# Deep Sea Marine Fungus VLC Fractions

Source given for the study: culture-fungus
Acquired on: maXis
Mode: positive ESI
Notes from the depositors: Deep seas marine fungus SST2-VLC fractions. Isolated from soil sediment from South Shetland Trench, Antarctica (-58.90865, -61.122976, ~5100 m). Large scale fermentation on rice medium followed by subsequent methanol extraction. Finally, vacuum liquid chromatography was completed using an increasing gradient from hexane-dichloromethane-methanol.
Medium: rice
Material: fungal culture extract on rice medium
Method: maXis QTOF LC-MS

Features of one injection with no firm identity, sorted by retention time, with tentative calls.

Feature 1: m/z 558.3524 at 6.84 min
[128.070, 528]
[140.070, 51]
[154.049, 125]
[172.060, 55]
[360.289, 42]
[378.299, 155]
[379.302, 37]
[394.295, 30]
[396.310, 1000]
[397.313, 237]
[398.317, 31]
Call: By mass alone: 172.060 C7H10NO4+, 154.049 C7H8NO3+, 140.070 C7H10NO2+, 128.070 C6H10NO2+.

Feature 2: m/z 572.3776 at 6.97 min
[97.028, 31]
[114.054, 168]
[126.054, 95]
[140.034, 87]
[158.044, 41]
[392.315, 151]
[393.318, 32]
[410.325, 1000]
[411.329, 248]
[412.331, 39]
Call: Likely formula C30H53NO9 ([M+H]+, ion C30H54NO9+).
Fragment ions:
  m/z 114.054 C5H8NO2+
  m/z 126.054 C6H8NO2+
  m/z 140.034 C6H6NO3+
  m/z 158.044 C6H8NO4+
  m/z 392.315 C24H42NO3+ (C6H12O6 lost)
  m/z 410.325 C24H44NO4+ (C6H10O5 lost)

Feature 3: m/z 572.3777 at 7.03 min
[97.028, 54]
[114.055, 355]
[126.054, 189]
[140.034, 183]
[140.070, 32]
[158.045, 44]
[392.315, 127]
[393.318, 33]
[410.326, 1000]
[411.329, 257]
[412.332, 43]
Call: Likely formula C30H53NO9 ([M+H]+, ion C30H54NO9+).
Fragment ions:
  m/z 97.028 C5H5O2+
  m/z 114.055 C5H8NO2+
  m/z 126.054 C6H8NO2+
  m/z 140.034 C6H6NO3+
  m/z 158.045 C6H8NO4+
  m/z 392.315 C24H42NO3+ (C6H12O6 lost)
  m/z 410.326 C24H44NO4+ (C6H10O5 lost)

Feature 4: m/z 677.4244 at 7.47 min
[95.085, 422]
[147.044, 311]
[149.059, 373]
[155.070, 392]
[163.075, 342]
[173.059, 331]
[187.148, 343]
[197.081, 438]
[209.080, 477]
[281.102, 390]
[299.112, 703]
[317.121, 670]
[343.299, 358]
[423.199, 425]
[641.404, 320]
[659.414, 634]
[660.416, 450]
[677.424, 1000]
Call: [M+H]+ of C38H60O10; a weak lead is CCC(C)C(O)C(C)C=C(C)C=CCC(C)C(O)C(C)C=C(C)C=CC(O)C(C)(C)c1cc(O)c(C2OC(CO)CC(O)C2O)c(=O)o1 or something close to it.
Fragment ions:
  m/z 95.085 C7H11+
  m/z 147.044 C9H7O2+
  m/z 149.059 C9H9O2+
  m/z 155.070 C8H11O3+
  m/z 163.075 C10H11O2+
  m/z 173.059 C11H9O2+
  m/z 187.148 C14H19+
  m/z 197.081 C10H13O4+
  m/z 209.080 C11H13O4+
  m/z 281.102 C14H17O6+
  m/z 299.112 C14H19O7+
  m/z 317.121 C14H21O8+
  m/z 343.299 C24H39O+
  m/z 423.199 C22H31O8+
  m/z 641.404 C38H57O8+ (2 H2O lost)
  m/z 659.414 C38H59O9+ (H2O lost)
  m/z 677.424 C38H61O10+ precursor

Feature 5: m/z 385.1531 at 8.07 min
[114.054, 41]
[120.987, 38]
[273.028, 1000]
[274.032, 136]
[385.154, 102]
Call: [M+Na]+ of C20H27O4P, probably 2-Ethylhexyl diphenyl phosphate, CCCCC(CC)COP(=O)(Oc1ccccc1)Oc1ccccc1.
Fragment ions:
  m/z 273.028 C12H11NaO4P+ (C8H16 lost)
  m/z 385.154 C20H27NaO4P+ precursor
Candidates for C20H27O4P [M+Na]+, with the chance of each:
  2-Ethylhexyl diphenyl phosphate, CCCCC(CC)COP(=O)(Oc1ccccc1)Oc1ccccc1 (0.80)
  something else (0.20)

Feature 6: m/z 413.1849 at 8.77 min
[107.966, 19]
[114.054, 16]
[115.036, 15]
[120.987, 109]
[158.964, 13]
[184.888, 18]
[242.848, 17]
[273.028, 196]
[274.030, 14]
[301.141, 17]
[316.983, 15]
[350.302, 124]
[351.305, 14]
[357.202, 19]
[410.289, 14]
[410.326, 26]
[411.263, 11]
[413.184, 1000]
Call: Tentative composition C22H31NaO4P+. A better scan would help confirm this.

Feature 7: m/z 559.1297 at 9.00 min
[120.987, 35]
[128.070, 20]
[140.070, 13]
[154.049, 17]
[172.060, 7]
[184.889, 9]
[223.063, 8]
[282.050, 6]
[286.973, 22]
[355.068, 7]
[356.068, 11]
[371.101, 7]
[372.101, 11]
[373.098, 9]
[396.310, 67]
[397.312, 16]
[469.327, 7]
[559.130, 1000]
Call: By mass alone: 172.060 C7H10NO4+, 154.049 C7H8NO3+, 140.070 C7H10NO2+, 128.070 C6H10NO2+.

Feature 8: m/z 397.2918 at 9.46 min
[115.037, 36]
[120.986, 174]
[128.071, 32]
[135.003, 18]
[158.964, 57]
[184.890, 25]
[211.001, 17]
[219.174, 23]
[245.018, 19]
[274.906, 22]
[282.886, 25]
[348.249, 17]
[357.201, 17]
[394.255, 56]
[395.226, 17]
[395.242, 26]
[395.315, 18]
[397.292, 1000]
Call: By mass alone: 128.071 C6H10NO2+.

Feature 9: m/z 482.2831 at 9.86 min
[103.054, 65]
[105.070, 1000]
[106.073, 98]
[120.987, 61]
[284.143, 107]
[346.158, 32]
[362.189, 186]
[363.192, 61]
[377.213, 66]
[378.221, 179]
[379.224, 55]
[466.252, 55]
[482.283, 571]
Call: [M+H]+ of C36H35N; a weak lead is N,4-bis(1-phenylethyl)-N-[4-(1-phenylethyl)phenyl]aniline, CC(c1ccccc1)c1ccc(N(c2ccc(C(C)c3ccccc3)cc2)C(C)c2ccccc2)cc1 or something close to it.
Fragment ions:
  m/z 103.054 C8H7+
  m/z 105.070 C8H9+
  m/z 284.143 C21H18N+ (C15H18 lost)
  m/z 362.189 C27H24N+ (C9H12 lost)
  m/z 378.221 C28H28N+ (C8H8 lost)
  m/z 466.252 C35H32N+ (CH4 lost)
  m/z 482.283 C36H36N+ precursor
Candidates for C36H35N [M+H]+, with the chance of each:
  N,4-bis(1-phenylethyl)-N-[4-(1-phenylethyl)phenyl]aniline, CC(c1ccccc1)c1ccc(N(c2ccc(C(C)c3ccccc3)cc2)C(C)c2ccccc2)cc1 (0.34)
  something else (0.66)

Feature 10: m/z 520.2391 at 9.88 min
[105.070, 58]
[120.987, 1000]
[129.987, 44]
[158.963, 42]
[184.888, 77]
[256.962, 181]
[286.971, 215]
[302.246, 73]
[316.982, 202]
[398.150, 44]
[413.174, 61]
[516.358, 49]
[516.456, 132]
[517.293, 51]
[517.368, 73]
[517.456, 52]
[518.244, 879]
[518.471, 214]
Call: Tentative composition C36H35KN+. Another ion of the same compound would help confirm this. Some main peaks are unassigned, so the spectrum may be mixed.

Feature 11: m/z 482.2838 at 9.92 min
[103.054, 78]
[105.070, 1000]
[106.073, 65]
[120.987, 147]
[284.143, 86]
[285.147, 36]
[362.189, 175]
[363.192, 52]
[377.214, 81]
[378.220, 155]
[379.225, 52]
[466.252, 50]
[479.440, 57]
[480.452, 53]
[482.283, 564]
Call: [M+H]+ of C36H35N; a weak lead is N,4-bis(1-phenylethyl)-N-[4-(1-phenylethyl)phenyl]aniline, CC(c1ccccc1)c1ccc(N(c2ccc(C(C)c3ccccc3)cc2)C(C)c2ccccc2)cc1 or something close to it.
Fragment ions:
  m/z 103.054 C8H7+
  m/z 105.070 C8H9+
  m/z 362.189 C27H24N+ (C9H12 lost)
  m/z 378.220 C28H28N+ (C8H8 lost)
  m/z 466.252 C35H32N+ (CH4 lost)
  m/z 482.283 C36H36N+ precursor
Candidates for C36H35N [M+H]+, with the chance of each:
  N,4-bis(1-phenylethyl)-N-[4-(1-phenylethyl)phenyl]aniline, CC(c1ccccc1)c1ccc(N(c2ccc(C(C)c3ccccc3)cc2)C(C)c2ccccc2)cc1 (0.34)
  something else (0.66)

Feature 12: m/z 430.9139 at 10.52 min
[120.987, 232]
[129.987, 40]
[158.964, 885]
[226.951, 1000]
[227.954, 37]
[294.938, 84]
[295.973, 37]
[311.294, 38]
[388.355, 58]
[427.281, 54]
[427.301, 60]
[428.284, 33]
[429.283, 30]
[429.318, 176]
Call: Reads as inorganic or metal-containing ion.

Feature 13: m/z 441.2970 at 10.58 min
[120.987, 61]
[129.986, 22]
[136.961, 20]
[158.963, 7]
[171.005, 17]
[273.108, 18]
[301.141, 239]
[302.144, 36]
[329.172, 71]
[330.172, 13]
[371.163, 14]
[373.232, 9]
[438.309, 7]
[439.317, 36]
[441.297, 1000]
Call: [M+Na]+ of C26H42O4; a weak lead is 1-O-heptyl 2-O-undecyl benzene-1,2-dicarboxylate, CCCCCCCCCCCOC(=O)c1ccccc1C(=O)OCCCCCCC or something close to it.
Fragment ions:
  m/z 273.108 C14H18NaO4+ (C12H24 lost)
  m/z 301.141 C16H22NaO4+ (C10H20 lost)
  m/z 329.172 C18H26NaO4+ (C8H16 lost)
  m/z 441.297 C26H42NaO4+ precursor

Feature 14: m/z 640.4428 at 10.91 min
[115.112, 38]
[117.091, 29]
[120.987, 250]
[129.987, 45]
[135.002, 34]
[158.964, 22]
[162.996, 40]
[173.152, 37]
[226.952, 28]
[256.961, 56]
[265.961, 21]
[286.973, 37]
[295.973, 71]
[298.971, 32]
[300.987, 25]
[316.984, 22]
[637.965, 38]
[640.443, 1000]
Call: By mass alone: 117.091 C6H13O2+, 115.112 C7H15O+.

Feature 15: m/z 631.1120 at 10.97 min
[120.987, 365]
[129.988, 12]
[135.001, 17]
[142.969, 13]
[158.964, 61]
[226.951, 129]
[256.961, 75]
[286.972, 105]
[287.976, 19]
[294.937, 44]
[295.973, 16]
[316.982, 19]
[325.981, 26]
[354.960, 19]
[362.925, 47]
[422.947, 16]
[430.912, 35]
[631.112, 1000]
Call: Reads as inorganic or metal-containing ion.

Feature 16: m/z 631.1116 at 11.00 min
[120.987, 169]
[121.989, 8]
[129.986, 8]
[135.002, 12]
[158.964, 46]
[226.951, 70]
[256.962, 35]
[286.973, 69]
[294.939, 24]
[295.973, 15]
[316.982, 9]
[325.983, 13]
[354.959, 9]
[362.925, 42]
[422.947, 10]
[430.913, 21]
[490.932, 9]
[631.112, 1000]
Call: Reads as inorganic or metal-containing ion.
